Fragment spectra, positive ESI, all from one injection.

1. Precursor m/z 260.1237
strong (>30%): 228.0978 [C9H14N3O4+ loss of CH4O] 158.0925 [C6H12N3O2+ loss of C4H6O3]
medium (5-30%): 184.1079 [C8H14N3O2+ loss of C2H4O3] 159.0761 [C6H11N2O3+ loss of C4H7NO2] 70.0657 [C4H8N+ loss of C6H10N2O5] 182.0909
weak (<5%): 200.1029 [C8H14N3O3+ loss of C2H4O2]
-> Ion formula probably C10H18N3O5+. Elutes at 170 s.

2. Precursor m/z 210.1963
strong (>30%): 125.1075 [C7H13N2+ loss of C5H11N] 210.1966 [C12H24N3+ precursor] 86.0970 [C5H12N+ loss of C7H12N2] 178.0720
medium (5-30%): 141.0659 113.9639 121.0648 70.0657 [C4H8N+ loss of C8H16N2] 71.0690 109.9691 72.9377 159.0771 182.1015 192.9523
weak (<5%): 68.9864 125.0713 71.0497 105.9775
-> Ion formula probably C12H24N3+. A better scan would help confirm this. Elutes at 168 s.

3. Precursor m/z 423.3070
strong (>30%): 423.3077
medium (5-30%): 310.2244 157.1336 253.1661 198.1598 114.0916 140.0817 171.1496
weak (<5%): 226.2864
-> By mass alone: 171.1496 C9H19N2O+, 157.1336 C8H17N2O+, 114.0916 C6H12NO+. Tentative formulas, best first: C21H39N6O3+ 0.11. Elutes at 175 s.

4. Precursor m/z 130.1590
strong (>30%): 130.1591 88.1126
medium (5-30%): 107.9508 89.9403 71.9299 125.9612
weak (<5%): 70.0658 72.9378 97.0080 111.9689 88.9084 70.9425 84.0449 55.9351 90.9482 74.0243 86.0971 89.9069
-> Ion formula probably C8H20N+. Elutes at 182 s.

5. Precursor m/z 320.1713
strong (>30%): 261.1232 [C14H17N2O3+ loss of CH5N3] 320.1715 [C15H22N5O3+ precursor]
medium (5-30%): 303.1453 [C15H19N4O3+ loss of NH3] 233.1281 260.1392 [C14H18N3O2+ loss of CH4N2O]
-> [M+H]+ of C15H21N5O3; a weak lead is N=C(N)NCCCC1NC(=O)C(Cc2ccc(O)cc2)NC1=O or something close to it. Elutes at 168 s.
Structure candidates for C15H21N5O3 [M+H]+, most likely first: N=C(N)NCCCC1NC(=O)C(Cc2ccc(O)cc2)NC1=O (0.64) | not listed (0.36)

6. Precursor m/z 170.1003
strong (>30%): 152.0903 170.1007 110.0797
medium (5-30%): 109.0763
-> Ion formula C8H13N2O2+; adduct and structure open. The selected precursor is its M+1 isotope peak. Elutes at 168 s.

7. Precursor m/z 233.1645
strong (>30%): 233.1647 [C14H21N2O+ precursor] 191.1542 [C12H19N2+ loss of C2H2O] 169.1336 [C9H17N2O+ loss of C5H4]
medium (5-30%): 205.1092 70.0657 [C4H8N+ loss of C10H13NO] 136.0507
weak (<5%): 165.1024 [C9H13N2O+ loss of C5H8] 69.0705 [C5H9+ loss of C9H12N2O] 215.1216 108.0557 216.1201 136.1123 [C9H14N+ loss of C5H7NO] 141.1022 [C7H13N2O+ loss of C7H8] 86.0968 [C5H12N+ loss of C9H9NO]
-> Ion formula probably C14H21N2O+. Elutes at 180 s.

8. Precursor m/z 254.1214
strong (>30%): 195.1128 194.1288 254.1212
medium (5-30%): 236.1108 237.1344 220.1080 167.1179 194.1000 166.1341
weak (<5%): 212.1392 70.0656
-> Mass differences fit H2O to 236.1108. Elutes at 177 s.

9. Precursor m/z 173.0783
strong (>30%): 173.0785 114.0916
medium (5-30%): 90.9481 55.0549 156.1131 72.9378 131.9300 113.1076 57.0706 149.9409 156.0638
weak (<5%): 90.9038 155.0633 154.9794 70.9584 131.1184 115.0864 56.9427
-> By mass alone: 115.0864 C5H11N2O+. Elutes at 172 s.

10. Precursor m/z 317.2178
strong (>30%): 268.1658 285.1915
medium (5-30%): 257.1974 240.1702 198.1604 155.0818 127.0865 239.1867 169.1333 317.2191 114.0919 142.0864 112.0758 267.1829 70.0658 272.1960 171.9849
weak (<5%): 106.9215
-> Mass differences fit C2H4O2 to 257.1974. By mass alone: 155.0818 C7H11N2O2+, 142.0864 C7H12NO2+, 127.0865 C6H11N2O+, 114.0919 C6H12NO+, 112.0758 C6H10NO+, 70.0658 C4H8N+. Elutes at 167 s.

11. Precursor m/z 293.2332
strong (>30%): 171.1491 [C9H19N2O+ loss of C7H10N2] 293.2336 [C16H29N4O+ precursor]
medium (5-30%): 114.0917 [C6H12NO+ loss of C10H17N3] 112.1123 [C7H14N+ loss of C9H15N3O] 123.0921 [C7H11N2+ loss of C9H18N2O] 137.1071 [C8H13N2+ loss of C8H16N2O] 86.0966 [C5H12N+] 117.9053 63.0669
-> Ion formula probably C16H29N4O+. Elutes at 173 s.
Structure candidates for C16H28N4O [M+H]+, most likely first: CC(C)N(C)CCCCNC(=O)N(C)Cc1ccccn1 (0.14) | not listed (0.86)

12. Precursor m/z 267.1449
strong (>30%): 163.1230 [C10H15N2+ loss of C2H4N2O3] 150.0550 [C8H8NO2+ loss of C4H11N3O]
medium (5-30%): 207.1132 [C11H15N2O2+ loss of CH4N2O] 171.1496 [C9H19N2O+ loss of C3N2O2] 86.0970 [C5H12N+ loss of C7H7N3O3]
weak (<5%): 100.0763 [C5H10NO+ loss of C7H9N3O2]
-> Ion formula probably C12H19N4O3+. This ion alone may not settle the call. Elutes at 165 s.

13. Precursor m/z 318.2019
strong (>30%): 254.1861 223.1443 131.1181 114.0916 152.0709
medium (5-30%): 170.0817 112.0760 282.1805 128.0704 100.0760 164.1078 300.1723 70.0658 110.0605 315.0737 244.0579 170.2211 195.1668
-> Mass differences fit CH2O2 + H2O to 254.1861. By mass alone: 170.0817 C8H12NO3+, 131.1181 C6H15N2O+, 114.0916 C6H12NO+, 112.0760 C6H10NO+, 110.0605 C6H8NO+, 100.0760 C5H10NO+, 70.0658 C4H8N+. Elutes at 180 s.

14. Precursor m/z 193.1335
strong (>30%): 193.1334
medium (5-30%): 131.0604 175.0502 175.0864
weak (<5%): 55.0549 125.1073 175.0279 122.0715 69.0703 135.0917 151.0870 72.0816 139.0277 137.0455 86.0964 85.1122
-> Ion formula probably C11H17N2O+. Elutes at 166 s.

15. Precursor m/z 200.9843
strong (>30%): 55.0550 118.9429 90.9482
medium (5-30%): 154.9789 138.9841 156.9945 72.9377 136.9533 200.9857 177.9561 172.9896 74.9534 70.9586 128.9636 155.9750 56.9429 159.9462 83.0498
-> Likely inorganic or metal-containing ion. Elutes at 167 s.

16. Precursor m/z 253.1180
strong (>30%): 253.1180 [C12H17N2O4+ precursor] 235.1075 [C12H15N2O3+ loss of H2O]
medium (5-30%): 193.0970 [C10H13N2O2+ loss of C2H4O2]
-> Ion C12H17N2O4+, likely [M+H]+ of C12H16N2O4; structure open. Elutes at 172 s.
Structure candidates for C12H16N2O4 [M+H]+, most likely first: 3-ethyl-2,5-pyrazinedipropanoic acid, CCc1nc(CCC(=O)O)cnc1CCC(=O)O (0.22) | 2-(3-acetamidophenoxy)-N-(2-hydroxyethyl)acetamide, CC(=O)Nc1cccc(OCC(=O)NCCO)c1 (0.04) | not listed (0.74)

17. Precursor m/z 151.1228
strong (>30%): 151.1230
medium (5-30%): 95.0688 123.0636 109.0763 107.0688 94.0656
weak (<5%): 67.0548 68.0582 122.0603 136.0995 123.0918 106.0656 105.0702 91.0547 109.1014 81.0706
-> Ion formula probably C9H15N2+. This spectrum alone may not be enough to confirm it. Elutes at 174 s.

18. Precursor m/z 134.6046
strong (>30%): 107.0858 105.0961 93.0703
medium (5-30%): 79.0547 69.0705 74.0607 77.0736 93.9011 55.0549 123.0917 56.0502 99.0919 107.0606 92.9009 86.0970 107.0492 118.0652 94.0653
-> Not annotated. Elutes at 180 s.

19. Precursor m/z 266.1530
strong (>30%): 266.1531 [C10H24N3O3S+ precursor]
medium (5-30%): 179.0847 [C6H15N2O2S+ loss of C4H9NO] 114.0915 [C6H12NO+ loss of C4H12N2O2S] 249.1265 [C10H21N2O3S+ loss of NH3] 207.1161 [C8H19N2O2S+ loss of C2H5NO] 224.1426 [C8H22N3O2S+ loss of C2H2O] 72.0813 [C4H10N+ loss of C6H14N2O3S] 170.1413 163.1231 [C10H15N2+ loss of H9NO3S] 221.0952 [C8H17N2O3S+ loss of C2H7N]
weak (<5%): 58.0660 [C3H8N+] 111.1044 112.1122 [C7H14N+ loss of C3H10N2O3S] 248.1428 [C10H22N3O2S+ loss of H2O] 188.1756 [C9H22N3O+ loss of CH2O2S] 70.0657 [C4H8N+ loss of C6H16N2O3S] 84.0813 [C5H10N+ loss of C5H14N2O3S] 100.0761 [C5H10NO+ loss of C5H14N2O2S]
-> Ion C10H24N3O3S+, likely [M+H]+ of C10H23N3O3S; structure open. Elutes at 178 s.

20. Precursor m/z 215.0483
strong (>30%): 169.0607 [C7H9N2O3+ loss of CH2S]
medium (5-30%): 125.0709 [C6H9N2O+ loss of C2H2O2S] 215.0485 [C8H11N2O3S+ precursor] 143.1178
-> Ion formula probably C8H11N2O3S+. Elutes at 179 s.

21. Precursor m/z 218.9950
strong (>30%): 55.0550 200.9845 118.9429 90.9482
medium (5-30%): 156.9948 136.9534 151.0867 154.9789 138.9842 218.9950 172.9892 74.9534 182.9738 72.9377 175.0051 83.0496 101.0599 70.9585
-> Likely inorganic or metal-containing ion. Elutes at 166 s.

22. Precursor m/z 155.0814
strong (>30%): 155.0815 [C7H11N2O2+ precursor]
medium (5-30%): 137.0708 [C7H9N2O+ loss of H2O] 138.0661 113.9640 125.0711 [C6H9N2O+ loss of CH2O] 127.0865 [C6H11N2O+ loss of CO] 97.0765 [C5H9N2+ loss of C2H2O2] 109.0763 [C6H9N2+ loss of CH2O2] 70.0657 [C4H8N+ loss of C3H3NO2] 137.1075 124.0630 [C6H8N2O+•] 72.9377
weak (<5%): 82.0657 [C5H8N+ loss of C2H3NO2] 131.9740 112.0871 131.9507 90.9482 129.0233
-> Ion C7H11N2O2+, likely [M+H]+ of C7H10N2O2; structure open. Elutes at 181 s.
Structure candidates for C7H10N2O2 [M+H]+, most likely first: Cyclo-prolylglycine, O=C1NCC(=O)N2CCCC12 (0.13) | not listed (0.87)

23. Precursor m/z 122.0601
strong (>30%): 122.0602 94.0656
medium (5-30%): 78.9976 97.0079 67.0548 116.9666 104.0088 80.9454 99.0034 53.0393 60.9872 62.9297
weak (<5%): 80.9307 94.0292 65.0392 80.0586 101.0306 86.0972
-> Ion formula C7H8NO+; adduct and structure open. May be an in-source fragment. Elutes at 175 s.

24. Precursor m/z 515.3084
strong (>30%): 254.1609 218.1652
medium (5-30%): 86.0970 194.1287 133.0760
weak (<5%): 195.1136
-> By mass alone: 133.0760 C8H9N2+, 86.0970 C5H12N+. Often a marker: 86.0970 (leucine or isoleucine immonium); isomers are possible. Elutes at 170 s.

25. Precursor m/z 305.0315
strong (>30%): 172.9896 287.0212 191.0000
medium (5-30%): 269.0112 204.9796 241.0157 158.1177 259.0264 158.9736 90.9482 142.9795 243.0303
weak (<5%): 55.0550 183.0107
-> Mass differences fit H2O to 287.0212, 2 H2O to 269.0112, CH2O2 + H2O to 241.0157, C5H8O4 to 172.9896. Elutes at 166 s.

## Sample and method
Organism: Caenorhabditis elegans
MS platform: Q Exactive HF
Study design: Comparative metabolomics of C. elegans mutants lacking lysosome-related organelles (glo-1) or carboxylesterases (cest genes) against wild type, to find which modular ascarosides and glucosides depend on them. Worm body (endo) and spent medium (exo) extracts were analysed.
Preparation in this study: Methanol extraction of lyophilized worm pellets or spent medium; Vanquish UHPLC, Hypersil GOLD C18, water-acetonitrile with 0.1% formic acid; Q Exactive HF, positive mode, MS2 acquisition.
Sample: material: spent medium (exo-metabolome); genotype: wild type (N2); method: MS2 acquisition: top5
Title: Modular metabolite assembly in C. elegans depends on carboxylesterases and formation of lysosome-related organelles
